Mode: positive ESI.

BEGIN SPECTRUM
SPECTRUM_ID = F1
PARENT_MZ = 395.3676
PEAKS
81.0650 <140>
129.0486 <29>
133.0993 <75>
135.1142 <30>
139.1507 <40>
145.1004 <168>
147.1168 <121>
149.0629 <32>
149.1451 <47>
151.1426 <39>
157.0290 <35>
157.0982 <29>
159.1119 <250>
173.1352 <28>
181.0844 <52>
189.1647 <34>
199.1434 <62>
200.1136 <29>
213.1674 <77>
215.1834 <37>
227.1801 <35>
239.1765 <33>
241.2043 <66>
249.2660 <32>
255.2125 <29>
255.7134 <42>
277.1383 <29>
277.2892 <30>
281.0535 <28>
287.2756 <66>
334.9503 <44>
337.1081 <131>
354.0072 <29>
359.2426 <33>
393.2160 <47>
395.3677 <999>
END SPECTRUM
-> Best ion formula, uncertain: C29H47+. It comes off at 402 s.

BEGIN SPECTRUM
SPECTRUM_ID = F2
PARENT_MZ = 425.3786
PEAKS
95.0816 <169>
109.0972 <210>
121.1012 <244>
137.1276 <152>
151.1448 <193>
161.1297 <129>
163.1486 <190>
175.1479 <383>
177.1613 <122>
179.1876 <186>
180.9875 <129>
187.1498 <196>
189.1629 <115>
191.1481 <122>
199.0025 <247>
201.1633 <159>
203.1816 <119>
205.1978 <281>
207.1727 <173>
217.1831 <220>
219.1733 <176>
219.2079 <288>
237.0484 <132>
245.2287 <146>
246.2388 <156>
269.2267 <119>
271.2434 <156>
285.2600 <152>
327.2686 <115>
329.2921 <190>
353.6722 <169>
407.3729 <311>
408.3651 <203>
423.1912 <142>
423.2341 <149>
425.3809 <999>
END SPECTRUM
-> Best ion formula, uncertain: C30H49O+. It comes off at 403 s.

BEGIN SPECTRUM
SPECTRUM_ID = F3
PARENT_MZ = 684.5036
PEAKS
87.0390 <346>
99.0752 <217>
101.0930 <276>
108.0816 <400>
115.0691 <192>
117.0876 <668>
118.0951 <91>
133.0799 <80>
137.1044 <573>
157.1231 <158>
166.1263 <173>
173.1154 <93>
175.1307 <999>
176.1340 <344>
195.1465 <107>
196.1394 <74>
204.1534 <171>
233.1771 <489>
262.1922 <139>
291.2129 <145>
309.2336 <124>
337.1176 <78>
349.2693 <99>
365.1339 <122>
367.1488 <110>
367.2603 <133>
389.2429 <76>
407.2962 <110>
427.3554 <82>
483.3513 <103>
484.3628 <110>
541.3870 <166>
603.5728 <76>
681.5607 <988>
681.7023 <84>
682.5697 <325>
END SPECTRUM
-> Fragments with one fitting formula: 157.1231 C9H17O2+, 108.0816 C7H10N+. It comes off at 405 s.

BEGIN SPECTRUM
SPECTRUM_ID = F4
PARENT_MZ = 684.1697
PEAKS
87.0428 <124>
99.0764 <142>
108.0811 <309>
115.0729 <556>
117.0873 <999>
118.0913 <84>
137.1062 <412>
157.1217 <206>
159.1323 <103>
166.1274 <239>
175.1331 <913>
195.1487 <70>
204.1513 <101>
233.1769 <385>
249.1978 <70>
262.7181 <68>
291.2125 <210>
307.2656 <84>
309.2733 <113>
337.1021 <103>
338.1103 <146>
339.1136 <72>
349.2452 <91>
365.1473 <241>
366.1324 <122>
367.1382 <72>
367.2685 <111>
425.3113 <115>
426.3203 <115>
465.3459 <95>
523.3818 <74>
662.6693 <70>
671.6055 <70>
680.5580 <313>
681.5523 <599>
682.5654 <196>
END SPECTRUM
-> Fragments with one fitting formula: 108.0811 C7H10N+, 87.0428 C4H7O2+. It comes off at 402 s.

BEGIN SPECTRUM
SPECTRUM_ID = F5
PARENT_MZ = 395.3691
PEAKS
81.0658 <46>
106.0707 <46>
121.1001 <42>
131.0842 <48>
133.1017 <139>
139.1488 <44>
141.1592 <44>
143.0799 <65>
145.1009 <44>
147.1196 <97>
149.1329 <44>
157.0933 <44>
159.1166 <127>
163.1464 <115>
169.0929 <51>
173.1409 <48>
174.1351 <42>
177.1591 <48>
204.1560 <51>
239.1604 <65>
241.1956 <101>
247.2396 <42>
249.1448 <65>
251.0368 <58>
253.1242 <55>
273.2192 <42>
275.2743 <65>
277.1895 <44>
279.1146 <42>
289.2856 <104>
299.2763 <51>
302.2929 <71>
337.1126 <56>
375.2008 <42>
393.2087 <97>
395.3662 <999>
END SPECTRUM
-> Best ion formula, uncertain: C29H47+. This scan alone may not settle the call. It comes off at 402 s.

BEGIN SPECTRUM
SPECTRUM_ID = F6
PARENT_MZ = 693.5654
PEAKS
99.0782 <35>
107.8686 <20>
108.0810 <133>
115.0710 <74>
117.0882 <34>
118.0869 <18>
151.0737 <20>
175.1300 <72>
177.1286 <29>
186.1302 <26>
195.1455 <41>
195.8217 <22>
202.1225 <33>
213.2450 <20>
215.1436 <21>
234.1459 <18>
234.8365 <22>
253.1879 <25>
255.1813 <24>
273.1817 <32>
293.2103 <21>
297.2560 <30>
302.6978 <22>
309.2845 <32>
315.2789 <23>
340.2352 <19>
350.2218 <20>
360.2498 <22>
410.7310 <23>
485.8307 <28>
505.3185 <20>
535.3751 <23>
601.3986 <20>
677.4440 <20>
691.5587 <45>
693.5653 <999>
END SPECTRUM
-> Fragments with one fitting formula: 118.0869 C5H12NO2+, 108.0810 C7H10N+. It comes off at 396 s.

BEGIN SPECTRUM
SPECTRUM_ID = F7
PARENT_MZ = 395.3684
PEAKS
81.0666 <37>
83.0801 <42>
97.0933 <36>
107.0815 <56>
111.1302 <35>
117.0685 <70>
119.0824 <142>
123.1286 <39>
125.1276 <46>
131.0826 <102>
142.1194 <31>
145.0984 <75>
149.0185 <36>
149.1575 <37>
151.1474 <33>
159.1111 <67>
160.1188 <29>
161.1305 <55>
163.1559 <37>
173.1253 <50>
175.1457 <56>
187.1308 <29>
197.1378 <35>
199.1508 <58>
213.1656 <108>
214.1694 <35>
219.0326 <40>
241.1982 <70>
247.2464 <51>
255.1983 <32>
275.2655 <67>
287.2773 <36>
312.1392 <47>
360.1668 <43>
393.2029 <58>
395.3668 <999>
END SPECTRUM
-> Best ion formula, uncertain: C29H47+. This scan alone may not settle the call. It comes off at 393 s.

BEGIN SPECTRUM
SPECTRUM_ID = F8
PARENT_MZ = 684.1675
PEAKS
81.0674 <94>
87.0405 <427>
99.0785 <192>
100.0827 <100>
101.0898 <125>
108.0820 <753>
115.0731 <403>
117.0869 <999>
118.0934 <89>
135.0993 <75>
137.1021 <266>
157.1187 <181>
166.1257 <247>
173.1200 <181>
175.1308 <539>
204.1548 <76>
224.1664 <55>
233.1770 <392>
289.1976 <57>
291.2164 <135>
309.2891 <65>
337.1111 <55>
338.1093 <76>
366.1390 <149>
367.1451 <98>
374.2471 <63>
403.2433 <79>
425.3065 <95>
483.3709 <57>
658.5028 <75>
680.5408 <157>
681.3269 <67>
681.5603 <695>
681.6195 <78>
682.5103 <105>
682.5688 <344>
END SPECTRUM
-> Fragments with one fitting formula: 135.0993 C6H15O3+, 108.0820 C7H10N+. It comes off at 406 s.

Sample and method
Sample origin: Homo sapiens
MS platform: maXis
Material: skin
Clinical group: healthy
Title: DrugMetabolism
Keywords: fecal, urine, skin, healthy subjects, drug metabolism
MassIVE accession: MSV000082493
